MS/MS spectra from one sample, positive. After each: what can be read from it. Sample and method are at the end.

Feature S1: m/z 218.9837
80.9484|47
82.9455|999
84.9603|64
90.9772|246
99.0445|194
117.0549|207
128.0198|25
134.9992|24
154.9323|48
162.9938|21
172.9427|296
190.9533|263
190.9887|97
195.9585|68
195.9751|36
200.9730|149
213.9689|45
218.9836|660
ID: Likely inorganic or metal-containing ion. Eluted at 0.6 min.

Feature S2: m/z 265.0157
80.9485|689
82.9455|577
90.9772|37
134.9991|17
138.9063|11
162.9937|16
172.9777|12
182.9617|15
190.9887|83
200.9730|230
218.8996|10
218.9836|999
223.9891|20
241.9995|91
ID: Likely inorganic or metal-containing ion. Eluted at 0.6 min.

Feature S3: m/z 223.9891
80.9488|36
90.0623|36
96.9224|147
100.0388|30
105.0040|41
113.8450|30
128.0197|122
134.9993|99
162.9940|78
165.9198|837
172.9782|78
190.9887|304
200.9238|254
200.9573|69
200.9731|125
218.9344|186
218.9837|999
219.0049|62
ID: Likely inorganic or metal-containing ion. Eluted at 0.6 min.

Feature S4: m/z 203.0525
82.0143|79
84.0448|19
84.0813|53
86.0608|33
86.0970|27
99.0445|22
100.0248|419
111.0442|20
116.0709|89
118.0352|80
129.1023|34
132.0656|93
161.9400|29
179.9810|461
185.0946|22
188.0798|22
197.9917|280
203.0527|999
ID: No confident formula. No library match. Eluted at 0.6 min.

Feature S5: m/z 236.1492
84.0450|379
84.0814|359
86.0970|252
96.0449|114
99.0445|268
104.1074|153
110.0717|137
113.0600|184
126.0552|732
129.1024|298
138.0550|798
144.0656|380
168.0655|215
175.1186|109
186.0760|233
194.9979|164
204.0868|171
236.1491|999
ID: Precursor loses C5H8O4 to 104.1074. By mass alone: 129.1024 C6H13N2O+, 110.0717 C5H8N3+, 104.1074 C5H14NO+, 86.0970 C5H12N+, 84.0814 C5H10N+. No confident formula. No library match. Eluted at 0.6 min.

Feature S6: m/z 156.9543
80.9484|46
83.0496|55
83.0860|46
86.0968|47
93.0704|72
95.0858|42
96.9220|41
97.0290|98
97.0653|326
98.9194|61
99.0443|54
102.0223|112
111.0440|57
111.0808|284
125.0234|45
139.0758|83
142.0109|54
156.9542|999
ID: No confident formula. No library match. Eluted at 0.7 min.

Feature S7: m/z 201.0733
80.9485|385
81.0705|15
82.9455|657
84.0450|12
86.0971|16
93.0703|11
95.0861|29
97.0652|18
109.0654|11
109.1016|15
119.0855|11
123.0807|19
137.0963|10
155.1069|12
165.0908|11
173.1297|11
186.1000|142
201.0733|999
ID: Ion formula probably C7H14NaO5+. This ion alone may not settle the call. Eluted at 0.8 min.

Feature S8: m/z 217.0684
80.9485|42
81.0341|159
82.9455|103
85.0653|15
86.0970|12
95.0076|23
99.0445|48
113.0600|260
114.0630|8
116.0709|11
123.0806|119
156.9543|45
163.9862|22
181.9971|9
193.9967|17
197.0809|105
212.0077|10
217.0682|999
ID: Ion formula probably C7H14NaO6+. A better scan would help confirm this. Eluted at 0.8 min.
Annotated peaks: m/z 217.0682 precursor | m/z 113.0600 C6H9O2+ | m/z 99.0445 C5H7O2+ | m/z 85.0653 C5H9O+ | m/z 81.0341 C5H5O+

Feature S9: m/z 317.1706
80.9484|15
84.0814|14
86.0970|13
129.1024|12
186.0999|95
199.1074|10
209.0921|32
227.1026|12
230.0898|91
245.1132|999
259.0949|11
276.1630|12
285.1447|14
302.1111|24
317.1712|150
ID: Ion C14H25N2O6+, likely [M+H]+ of C14H24N2O6; structure open. Eluted at 0.9 min.
Annotated peaks: m/z 317.1712 precursor | m/z 245.1132 C10H17N2O5+ loss of C4H8O

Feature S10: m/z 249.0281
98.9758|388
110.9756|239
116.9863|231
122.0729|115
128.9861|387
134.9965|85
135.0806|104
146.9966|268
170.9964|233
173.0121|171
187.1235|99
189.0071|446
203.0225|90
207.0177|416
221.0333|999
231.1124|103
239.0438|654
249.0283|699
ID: Likely calcium adduct ion: CaC7H13O7+. Eluted at 0.9 min.

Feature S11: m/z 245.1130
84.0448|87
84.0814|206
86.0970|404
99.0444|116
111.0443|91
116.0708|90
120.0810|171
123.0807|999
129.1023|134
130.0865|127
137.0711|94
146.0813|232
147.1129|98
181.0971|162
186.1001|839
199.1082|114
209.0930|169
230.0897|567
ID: Ion C10H17N2O5+, likely [M+H]+ of C10H16N2O5; structure open. Eluted at 0.9 min.
Annotated peaks: m/z 230.0897 C9H14N2O5+• | m/z 209.0930 C10H13N2O3+ loss of 2 H2O | m/z 199.1082 C9H15N2O3+ loss of CH2O2 | m/z 181.0971 C9H13N2O2+ loss of CH2O2 + H2O | m/z 146.0813 C6H12NO3+ loss of C4H5NO2 | m/z 137.0711 C7H9N2O+ | m/z 130.0865 C6H12NO2+ | m/z 129.1023 C6H13N2O+ | m/z 120.0810 C8H10N+ | m/z 116.0708 C5H10NO2+ | m/z 111.0443 C6H7O2+ | m/z 99.0444 C5H7O2+ | m/z 86.0970 C5H12N+ | m/z 84.0814 C5H10N+ | m/z 84.0448 C4H6NO+

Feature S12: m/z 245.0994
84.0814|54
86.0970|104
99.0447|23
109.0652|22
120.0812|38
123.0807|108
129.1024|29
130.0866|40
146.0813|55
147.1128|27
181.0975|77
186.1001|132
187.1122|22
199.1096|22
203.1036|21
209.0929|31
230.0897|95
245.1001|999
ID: By mass alone: 129.1024 C6H13N2O+, 120.0812 C8H10N+, 109.0652 C7H9O+. No confident formula. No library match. Eluted at 1.0 min.

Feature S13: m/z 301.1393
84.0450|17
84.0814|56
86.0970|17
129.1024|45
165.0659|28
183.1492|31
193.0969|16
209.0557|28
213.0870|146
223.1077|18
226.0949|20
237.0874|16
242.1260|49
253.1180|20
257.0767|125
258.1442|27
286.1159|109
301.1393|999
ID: Ion C13H21N2O6+, likely [M+H]+ of C13H20N2O6; structure open. Eluted at 1.0 min.
Annotated peaks: m/z 301.1393 precursor | m/z 286.1159 C12H18N2O6+• | m/z 257.0767 C10H13N2O6+ loss of C3H8 | m/z 242.1260 C11H18N2O4+• | m/z 237.0874 C11H13N2O4+ loss of C2H8O2 | m/z 226.0949 C10H14N2O4+• | m/z 223.1077 C11H15N2O3+ loss of C2H6O3 | m/z 213.0870 C9H13N2O4+ loss of C4H8O2 | m/z 193.0969 C10H13N2O2+ | m/z 183.1492 C10H19N2O+ | m/z 165.0659 C8H9N2O2+ | m/z 129.1024 C6H13N2O+ | m/z 86.0970 C5H12N+ | m/z 84.0814 C5H10N+ | m/z 84.0450 C4H6NO+

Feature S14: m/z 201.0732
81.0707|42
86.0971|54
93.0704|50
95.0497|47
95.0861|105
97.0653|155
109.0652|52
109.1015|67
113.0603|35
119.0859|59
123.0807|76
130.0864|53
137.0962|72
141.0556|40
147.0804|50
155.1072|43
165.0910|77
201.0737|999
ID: No confident formula. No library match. Eluted at 1.1 min.

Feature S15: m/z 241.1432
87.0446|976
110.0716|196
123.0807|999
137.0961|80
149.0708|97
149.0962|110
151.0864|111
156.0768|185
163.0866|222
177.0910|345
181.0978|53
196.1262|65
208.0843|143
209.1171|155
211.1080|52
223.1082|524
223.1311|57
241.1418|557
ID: Precursor loses CH4O to 209.1171. By mass alone: 110.0716 C5H8N3+, 87.0446 C4H7O2+. No confident formula. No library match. Eluted at 1.2 min.

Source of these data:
Source given for the study: environmental samples
Acquired on: Q Exactive
Extract: PPL solid-phase extraction
Material: seawater dissolved organic matter
Title: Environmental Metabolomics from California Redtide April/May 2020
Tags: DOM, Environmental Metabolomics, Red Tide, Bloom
